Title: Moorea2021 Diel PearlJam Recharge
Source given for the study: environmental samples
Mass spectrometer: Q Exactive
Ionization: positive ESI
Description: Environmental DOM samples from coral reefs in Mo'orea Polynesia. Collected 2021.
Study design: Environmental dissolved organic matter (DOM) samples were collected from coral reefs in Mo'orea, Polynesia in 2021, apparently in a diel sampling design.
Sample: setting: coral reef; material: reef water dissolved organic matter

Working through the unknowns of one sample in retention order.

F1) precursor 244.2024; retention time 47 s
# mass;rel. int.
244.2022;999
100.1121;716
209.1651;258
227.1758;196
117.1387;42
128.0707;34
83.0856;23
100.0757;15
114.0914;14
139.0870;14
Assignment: Tentatively N'-(6-aminohexyl)hexanediamide, NCCCCCCNC(=O)CCCCC(N)=O (C12H25N3O2, [M+H]+).
Peak formulas, by exact mass: 100.1121 = C6H14N+; 117.1387 = C6H17N2+; 128.0707 = C6H10NO2+; 209.1651 = C12H21N2O+ loss of H2O + NH3; 227.1758 = C12H23N2O2+ loss of NH3; 244.2022 = precursor
Candidates for C12H25N3O2 [M+H]+, with the chance of each: N'-(6-aminohexyl)hexanediamide, NCCCCCCNC(=O)CCCCC(N)=O, p=52%; none of these, p=48%

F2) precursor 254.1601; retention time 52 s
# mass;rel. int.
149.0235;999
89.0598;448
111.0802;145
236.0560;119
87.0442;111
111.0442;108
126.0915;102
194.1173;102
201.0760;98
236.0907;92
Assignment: By mass alone: 89.0598 C4H9O2+. Commonly read as 89.0598 (polyethylene glycol unit), though other structures fit.

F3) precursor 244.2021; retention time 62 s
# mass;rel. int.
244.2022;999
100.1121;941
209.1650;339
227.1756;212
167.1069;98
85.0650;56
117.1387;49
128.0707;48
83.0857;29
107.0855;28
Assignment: Tentatively N'-(6-aminohexyl)hexanediamide, NCCCCCCNC(=O)CCCCC(N)=O (C12H25N3O2, [M+H]+).
Peak formulas, by exact mass: 85.0650 = C5H9O+; 100.1121 = C6H14N+; 117.1387 = C6H17N2+; 128.0707 = C6H10NO2+; 209.1650 = C12H21N2O+ loss of H2O + NH3; 227.1756 = C12H23N2O2+ loss of NH3; 244.2022 = precursor
Candidates for C12H25N3O2 [M+H]+, with the chance of each: N'-(6-aminohexyl)hexanediamide, NCCCCCCNC(=O)CCCCC(N)=O, p=51%; none of these, p=49%

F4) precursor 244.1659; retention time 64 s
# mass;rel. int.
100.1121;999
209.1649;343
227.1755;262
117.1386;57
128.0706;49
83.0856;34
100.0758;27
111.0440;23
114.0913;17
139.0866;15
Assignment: Best ion formula, uncertain: C11H22N3O3+. This scan alone may not settle the call.
Peak formulas, by exact mass: 100.1121 = C6H14N+; 117.1386 = C6H17N2+; 128.0706 = C6H10NO2+

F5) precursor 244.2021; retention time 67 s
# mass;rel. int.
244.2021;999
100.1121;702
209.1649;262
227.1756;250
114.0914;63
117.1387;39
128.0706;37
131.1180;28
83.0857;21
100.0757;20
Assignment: Tentatively N'-(6-aminohexyl)hexanediamide, NCCCCCCNC(=O)CCCCC(N)=O (C12H25N3O2, [M+H]+).
Peak formulas, by exact mass: 100.1121 = C6H14N+; 114.0914 = C6H12NO+; 117.1387 = C6H17N2+; 128.0706 = C6H10NO2+; 209.1649 = C12H21N2O+ loss of H2O + NH3; 227.1756 = C12H23N2O2+ loss of NH3; 244.2021 = precursor
Candidates for C12H25N3O2 [M+H]+, with the chance of each: N'-(6-aminohexyl)hexanediamide, NCCCCCCNC(=O)CCCCC(N)=O, p=52%; none of these, p=48%

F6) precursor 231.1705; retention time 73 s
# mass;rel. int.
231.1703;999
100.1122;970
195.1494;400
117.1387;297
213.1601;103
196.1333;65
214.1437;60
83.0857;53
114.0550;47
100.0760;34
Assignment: Likely 5-(6-aminohexylamino)-5-oxopentanoic acid, NCCCCCCNC(=O)CCCC(=O)O (C11H22N2O3, [M+H]+). Class: Fatty Acyls.
Peak formulas, by exact mass: 83.0857 = C6H11+; 100.1122 = C6H14N+; 114.0550 = C5H8NO2+; 117.1387 = C6H17N2+; 195.1494 = C11H19N2O+ loss of 2 H2O; 196.1333 = C11H18NO2+ loss of H2O + NH3; 213.1601 = C11H21N2O2+ loss of H2O; 214.1437 = C11H20NO3+ loss of NH3; 231.1703 = precursor
Candidates for C11H22N2O3 [M+H]+, with the chance of each: 5-(6-aminohexylamino)-5-oxopentanoic acid, NCCCCCCNC(=O)CCCC(=O)O, p=72%; none of these, p=28%

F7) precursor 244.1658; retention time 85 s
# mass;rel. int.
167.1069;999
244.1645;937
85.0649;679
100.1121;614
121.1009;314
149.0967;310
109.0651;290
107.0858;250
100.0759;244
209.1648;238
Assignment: Best ion formula, uncertain: C11H22N3O3+.
Peak formulas, by exact mass: 85.0649 = C5H9O+; 100.0759 = C5H10NO+; 100.1121 = C6H14N+; 107.0858 = C8H11+; 109.0651 = C7H9O+; 121.1009 = C9H13+; 149.0967 = C10H13O+ loss of CH9N3O2; 167.1069 = C10H15O2+ loss of CH7N3O; 244.1645 = precursor

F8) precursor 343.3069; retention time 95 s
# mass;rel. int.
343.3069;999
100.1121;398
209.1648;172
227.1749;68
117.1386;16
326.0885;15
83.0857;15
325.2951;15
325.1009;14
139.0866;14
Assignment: Tentatively N,N'-bis(6-aminohexyl)hexanediamide, NCCCCCCNC(=O)CCCCC(=O)NCCCCCCN (C18H38N4O2, [M+H]+).
Peak formulas, by exact mass: 100.1121 = C6H14N+; 227.1749 = C12H23N2O2+; 343.3069 = precursor
Candidates for C18H38N4O2 [M+H]+, with the chance of each: N,N'-bis(6-aminohexyl)hexanediamide, NCCCCCCNC(=O)CCCCC(=O)NCCCCCCN, p=57%; none of these, p=43%

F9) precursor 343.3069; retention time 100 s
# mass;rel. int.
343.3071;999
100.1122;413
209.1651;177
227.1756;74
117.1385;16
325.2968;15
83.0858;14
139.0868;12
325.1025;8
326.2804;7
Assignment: Tentatively N,N'-bis(6-aminohexyl)hexanediamide, NCCCCCCNC(=O)CCCCC(=O)NCCCCCCN (C18H38N4O2, [M+H]+).
Peak formulas, by exact mass: 100.1122 = C6H14N+; 227.1756 = C12H23N2O2+; 343.3071 = precursor
Candidates for C18H38N4O2 [M+H]+, with the chance of each: N,N'-bis(6-aminohexyl)hexanediamide, NCCCCCCNC(=O)CCCCC(=O)NCCCCCCN, p=58%; none of these, p=42%

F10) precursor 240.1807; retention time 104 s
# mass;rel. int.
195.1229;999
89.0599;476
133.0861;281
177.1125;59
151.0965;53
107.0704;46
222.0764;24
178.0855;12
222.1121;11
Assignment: Likely 3,6,9,12-Tetraoxatetradecan-1-ol, CCOCCOCCOCCOCCO (C10H22O5, [M+NH4]+). Class: Organooxygen compounds.
Peak formulas, by exact mass: 89.0599 = C4H9O2+; 107.0704 = C4H11O3+; 151.0965 = C6H15O4+ loss of C4H11NO; 177.1125 = C8H17O4+ loss of C2H9NO; 195.1229 = C8H19O5+ loss of C2H7N
Candidates for C10H22O5 [M+NH4]+, with the chance of each: 3,6,9,12-Tetraoxatetradecan-1-ol, CCOCCOCCOCCOCCO, p=73%; none of these, p=27%

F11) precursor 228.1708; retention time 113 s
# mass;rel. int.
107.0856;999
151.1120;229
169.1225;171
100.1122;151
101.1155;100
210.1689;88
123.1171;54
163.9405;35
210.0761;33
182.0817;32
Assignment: By mass alone: 169.1225 C10H17O2+, 151.1120 C10H15O+, 123.1171 C9H15+, 107.0856 C8H11+, 100.1122 C6H14N+. Formula candidates: C11H22N3O2+ 0.37.

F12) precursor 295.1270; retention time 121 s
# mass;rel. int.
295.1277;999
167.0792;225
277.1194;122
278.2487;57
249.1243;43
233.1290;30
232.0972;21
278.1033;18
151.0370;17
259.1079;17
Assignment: Ion formula C12H20N2NaO5+; adduct and structure open. This ion alone may not settle the call.

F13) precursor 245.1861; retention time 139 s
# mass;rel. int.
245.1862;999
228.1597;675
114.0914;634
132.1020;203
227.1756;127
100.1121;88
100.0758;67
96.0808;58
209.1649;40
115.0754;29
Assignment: Likely N-(6-aminohexanoyl)-6-aminohexanoic acid, NCCCCCC(=O)NCCCCCC(=O)O (C12H24N2O3, [M+H]+). Class: Fatty Acyls.
Peak formulas, by exact mass: 96.0808 = C6H10N+; 100.0758 = C5H10NO+; 100.1121 = C6H14N+; 114.0914 = C6H12NO+; 115.0754 = C6H11O2+; 132.1020 = C6H14NO2+; 209.1649 = C12H21N2O+ loss of 2 H2O; 227.1756 = C12H23N2O2+ loss of H2O; 228.1597 = C12H22NO3+ loss of NH3; 245.1862 = precursor
Candidates for C12H24N2O3 [M+H]+, with the chance of each: N-(6-aminohexanoyl)-6-aminohexanoic acid, NCCCCCC(=O)NCCCCCC(=O)O, p=74%; none of these, p=26%

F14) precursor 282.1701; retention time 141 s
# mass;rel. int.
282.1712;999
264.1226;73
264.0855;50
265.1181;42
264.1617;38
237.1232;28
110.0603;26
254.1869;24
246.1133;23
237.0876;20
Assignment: C15H24NO4+; most likely C15H23NO4 as [M+H]+. No structure assigned.

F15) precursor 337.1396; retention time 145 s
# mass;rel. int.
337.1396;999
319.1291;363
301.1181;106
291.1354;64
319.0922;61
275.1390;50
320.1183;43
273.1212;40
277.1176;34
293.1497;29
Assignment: C16H21N2O6+; most likely C16H20N2O6 as [M+H]+. No structure assigned.
Peak formulas, by exact mass: 273.1212 = C12H19NO6+•; 275.1390 = C15H19N2O3+ loss of CH2O3; 277.1176 = C14H17N2O4+ loss of C2H4O2; 293.1497 = C15H21N2O4+ loss of CO2; 301.1181 = C16H17N2O4+ loss of 2 H2O; 319.1291 = C16H19N2O5+ loss of H2O; 337.1396 = precursor

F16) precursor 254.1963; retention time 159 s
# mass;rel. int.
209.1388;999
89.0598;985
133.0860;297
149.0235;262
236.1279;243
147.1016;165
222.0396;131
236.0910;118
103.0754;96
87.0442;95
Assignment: C11H28NO5+; most likely C11H24O5 as [M+NH4]+. No structure assigned.
Peak formulas, by exact mass: 87.0442 = C4H7O2+; 89.0598 = C4H9O2+; 103.0754 = C5H11O2+; 133.0860 = C6H13O3+; 209.1388 = C9H21O5+ loss of C2H7N

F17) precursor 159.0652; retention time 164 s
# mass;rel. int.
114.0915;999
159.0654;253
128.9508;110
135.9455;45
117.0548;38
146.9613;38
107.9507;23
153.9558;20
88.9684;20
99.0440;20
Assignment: Ion formula C7H11O4+; adduct and structure open. This scan alone may not settle the call. Some main peaks are unassigned, so the spectrum may be mixed.

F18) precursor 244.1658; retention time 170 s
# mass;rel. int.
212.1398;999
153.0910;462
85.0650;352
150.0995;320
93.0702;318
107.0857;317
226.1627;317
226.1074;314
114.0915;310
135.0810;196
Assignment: Best ion formula, uncertain: C11H22N3O3+. This ion alone may not settle the call.
Peak formulas, by exact mass: 85.0650 = C5H9O+; 93.0702 = C7H9+; 107.0857 = C8H11+; 114.0915 = C6H12NO+; 135.0810 = C9H11O+; 153.0910 = C9H13O2+ loss of C2H9N3O; 212.1398 = C10H18N3O2+ loss of CH4O

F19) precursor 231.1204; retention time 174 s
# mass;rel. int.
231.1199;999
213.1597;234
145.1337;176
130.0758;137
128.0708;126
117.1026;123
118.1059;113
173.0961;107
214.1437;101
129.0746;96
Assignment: Unassigned.

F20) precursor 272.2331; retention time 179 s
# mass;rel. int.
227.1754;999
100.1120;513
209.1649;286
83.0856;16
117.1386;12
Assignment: Best ion formula, uncertain: C14H30N3O2+. This scan alone may not settle the call.
Peak formulas, by exact mass: 100.1120 = C6H14N+; 209.1649 = C12H21N2O+ loss of C2H9NO; 227.1754 = C12H23N2O2+ loss of C2H7N

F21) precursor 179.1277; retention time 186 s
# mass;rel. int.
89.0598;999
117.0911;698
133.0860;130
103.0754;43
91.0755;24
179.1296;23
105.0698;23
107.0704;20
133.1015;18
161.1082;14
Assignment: Tentatively 2-[2-(2-Ethoxyethoxy)ethoxy]ethanol, CCOCCOCCOCCO (C8H18O4, [M+H]+). Class: Organooxygen compounds.
Peak formulas, by exact mass: 89.0598 = C4H9O2+ loss of C4H10O2; 103.0754 = C5H11O2+ loss of C3H8O2; 117.0911 = C6H13O2+ loss of C2H6O2; 133.0860 = C6H13O3+ loss of C2H6O; 179.1296 = precursor
Candidates for C8H18O4 [M+H]+, with the chance of each: 2-[2-(2-Ethoxyethoxy)ethoxy]ethanol, CCOCCOCCOCCO, p=60%; 2-(2-(2-ethoxyethoxy)ethoxy)ethanol, COCCOCCOCCOC, p=10%; none of these, p=30%

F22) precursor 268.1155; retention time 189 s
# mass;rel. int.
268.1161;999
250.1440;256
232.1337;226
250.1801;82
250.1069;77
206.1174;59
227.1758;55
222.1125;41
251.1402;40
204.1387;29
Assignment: Ion formula C11H19NNaO5+; adduct and structure open. This ion alone may not settle the call.

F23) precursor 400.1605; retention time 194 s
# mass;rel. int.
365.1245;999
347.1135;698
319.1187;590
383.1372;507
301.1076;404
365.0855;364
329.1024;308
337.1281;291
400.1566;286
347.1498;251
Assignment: C18H26NO9+; most likely C18H22O9 as [M+NH4]+. No structure assigned.
Peak formulas, by exact mass: 301.1076 = C17H17O5+ loss of CH9NO4; 319.1187 = C17H19O6+ loss of CH7NO3; 329.1024 = C18H17O6+ loss of H9NO3; 337.1281 = C17H21O7+ loss of CH5NO2; 347.1135 = C18H19O7+ loss of 2 H2O + NH3; 400.1566 = precursor

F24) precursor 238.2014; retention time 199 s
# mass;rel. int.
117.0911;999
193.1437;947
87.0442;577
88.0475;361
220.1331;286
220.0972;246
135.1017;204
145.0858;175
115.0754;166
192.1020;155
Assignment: C11H28NO4+; most likely C11H24O4 as [M+NH4]+. No structure assigned. This scan alone may not settle the call.
Peak formulas, by exact mass: 87.0442 = C4H7O2+; 115.0754 = C6H11O2+; 117.0911 = C6H13O2+; 135.1017 = C6H15O3+; 193.1437 = C9H21O4+ loss of C2H7N

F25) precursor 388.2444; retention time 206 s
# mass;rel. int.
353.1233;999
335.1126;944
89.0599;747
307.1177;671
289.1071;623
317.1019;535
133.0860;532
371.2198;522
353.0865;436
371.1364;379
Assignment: Best ion formula, uncertain: C18H34N3O6+. This ion alone may not settle the call. Some main peaks are unassigned, so the spectrum may be mixed.

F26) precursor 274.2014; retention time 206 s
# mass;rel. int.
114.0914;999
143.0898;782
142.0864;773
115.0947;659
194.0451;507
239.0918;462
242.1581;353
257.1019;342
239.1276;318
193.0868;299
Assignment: Best ion formula, uncertain: C14H28NO4+. This scan alone may not settle the call.

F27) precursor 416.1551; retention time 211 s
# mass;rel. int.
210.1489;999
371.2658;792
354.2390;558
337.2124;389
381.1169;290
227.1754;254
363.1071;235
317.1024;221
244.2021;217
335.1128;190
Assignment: Best ion formula, uncertain: C18H26NO10+.

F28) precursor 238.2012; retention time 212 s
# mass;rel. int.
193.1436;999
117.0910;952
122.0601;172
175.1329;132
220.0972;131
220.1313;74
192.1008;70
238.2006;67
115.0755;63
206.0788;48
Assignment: C11H28NO4+; most likely C11H24O4 as [M+NH4]+. No structure assigned.
Peak formulas, by exact mass: 115.0755 = C6H11O2+; 117.0910 = C6H13O2+; 175.1329 = C9H19O3+ loss of C2H9NO; 193.1436 = C9H21O4+ loss of C2H7N; 238.2006 = precursor

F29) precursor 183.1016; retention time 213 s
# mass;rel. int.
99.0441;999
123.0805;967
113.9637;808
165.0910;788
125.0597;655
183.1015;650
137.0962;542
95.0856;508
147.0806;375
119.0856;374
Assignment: C10H15O3+; most likely C10H14O3 as [M+H]+. No structure assigned.
Peak formulas, by exact mass: 95.0856 = C7H11+ loss of C3H4O3; 99.0441 = C5H7O2+ loss of C5H8O; 119.0856 = C9H11+ loss of CH2O2 + H2O; 123.0805 = C8H11O+ loss of C2H4O2; 125.0597 = C7H9O2+ loss of C3H6O; 137.0962 = C9H13O+ loss of CH2O2; 147.0806 = C10H11O+ loss of 2 H2O; 165.0910 = C10H13O2+ loss of H2O; 183.1015 = precursor

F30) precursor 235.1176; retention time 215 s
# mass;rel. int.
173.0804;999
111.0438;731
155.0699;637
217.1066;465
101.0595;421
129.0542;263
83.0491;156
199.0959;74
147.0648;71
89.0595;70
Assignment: Tentatively 6-[2-(2-hydroxyethoxy)ethoxy]-6-oxohexanoic acid, O=C(O)CCCCC(=O)OCCOCCO (C10H18O6, [M+H]+). Class: Hydroxy acids and derivatives.
Peak formulas, by exact mass: 83.0491 = C5H7O+; 89.0595 = C4H9O2+; 101.0595 = C5H9O2+; 111.0438 = C6H7O2+; 129.0542 = C6H9O3+; 147.0648 = C6H11O4+ loss of C4H8O2; 155.0699 = C8H11O3+ loss of C2H8O3; 173.0804 = C8H13O4+ loss of C2H6O2; 199.0959 = C10H15O4+ loss of 2 H2O; 217.1066 = C10H17O5+ loss of H2O
Candidates for C10H18O6 [M+H]+, with the chance of each: 6-[2-(2-hydroxyethoxy)ethoxy]-6-oxohexanoic acid, O=C(O)CCCCC(=O)OCCOCCO, p=53%; bis(2-hydroxyethyl) hexanedioate, O=C(CCCCC(=O)OCCO)OCCO, p=18%; none of these, p=29%

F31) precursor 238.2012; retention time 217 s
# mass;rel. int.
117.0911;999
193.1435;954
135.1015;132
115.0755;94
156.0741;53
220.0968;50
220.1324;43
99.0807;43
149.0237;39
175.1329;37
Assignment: Best ion formula, uncertain: C11H28NO4+. Class: Organooxygen compounds.
Peak formulas, by exact mass: 99.0807 = C6H11O+; 115.0755 = C6H11O2+; 117.0911 = C6H13O2+; 135.1015 = C6H15O3+; 193.1435 = C9H21O4+ loss of C2H7N
Candidates for C11H24O4 [M+NH4]+, with the chance of each: 1-[1-(1-ethoxypropan-2-yloxy)propan-2-yloxy]propan-2-ol, CCOCC(C)OCC(C)OCC(C)O, p=12%; 3-[3-(3-ethoxypropoxy)propoxy]propan-1-ol, CCOCCCOCCCOCCCO, p=5%; none of these, p=83%

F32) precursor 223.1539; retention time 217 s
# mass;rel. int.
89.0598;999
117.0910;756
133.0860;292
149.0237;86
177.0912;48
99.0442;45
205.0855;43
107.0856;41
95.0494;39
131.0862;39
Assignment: Tentatively 3,6,9,12-Tetraoxatetradecan-1-ol, CCOCCOCCOCCOCCO (C10H22O5, [M+H]+). Class: Organooxygen compounds.
Peak formulas, by exact mass: 89.0598 = C4H9O2+; 99.0442 = C5H7O2+; 107.0856 = C8H11+; 117.0910 = C6H13O2+; 133.0860 = C6H13O3+ loss of C4H10O2
Candidates for C10H22O5 [M+H]+, with the chance of each: 3,6,9,12-Tetraoxatetradecan-1-ol, CCOCCOCCOCCOCCO, p=57%; none of these, p=43%

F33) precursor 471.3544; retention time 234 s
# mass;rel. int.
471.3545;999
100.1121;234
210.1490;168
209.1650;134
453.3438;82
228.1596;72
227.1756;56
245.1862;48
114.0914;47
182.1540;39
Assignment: Tentatively NCCCCCCNC(=O)CCCCC(=O)NCCCCCCNC(=O)CCCCC(=O)O or a related isomer (C24H46N4O5, [M+H]+).
Peak formulas, by exact mass: 100.1121 = C6H14N+; 114.0914 = C6H12NO+; 182.1540 = C11H20NO+; 209.1650 = C12H21N2O+; 210.1490 = C12H20NO2+; 227.1756 = C12H23N2O2+; 228.1596 = C12H22NO3+; 245.1862 = C12H25N2O3+; 453.3438 = C24H45N4O4+ loss of H2O; 471.3545 = precursor
Candidates for C24H46N4O5 [M+H]+, with the chance of each: NCCCCCCNC(=O)CCCCC(=O)NCCCCCCNC(=O)CCCCC(=O)O, p=40%; none of these, p=60%

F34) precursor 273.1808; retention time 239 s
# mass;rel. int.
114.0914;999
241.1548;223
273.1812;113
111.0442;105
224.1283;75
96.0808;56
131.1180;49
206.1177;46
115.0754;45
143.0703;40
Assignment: C13H25N2O4+; most likely C13H24N2O4 as [M+H]+. No structure assigned. Class: Fatty Acyls.
Peak formulas, by exact mass: 96.0808 = C6H10N+; 111.0442 = C6H7O2+; 114.0914 = C6H12NO+; 115.0754 = C6H11O2+; 131.1180 = C6H15N2O+; 206.1177 = C12H16NO2+ loss of CH9NO2; 224.1283 = C12H18NO3+ loss of CH7NO; 241.1548 = C12H21N2O3+ loss of CH4O; 273.1812 = precursor
Candidates for C13H24N2O4 [M+H]+, with the chance of each: NC(=O)CCCCCNC(=O)CCCCCC(=O)O (in silico), p=7%; COC(=O)CCCCC(=O)NCCCCCC(N)=O (in silico), p=5%; none of these, p=88%
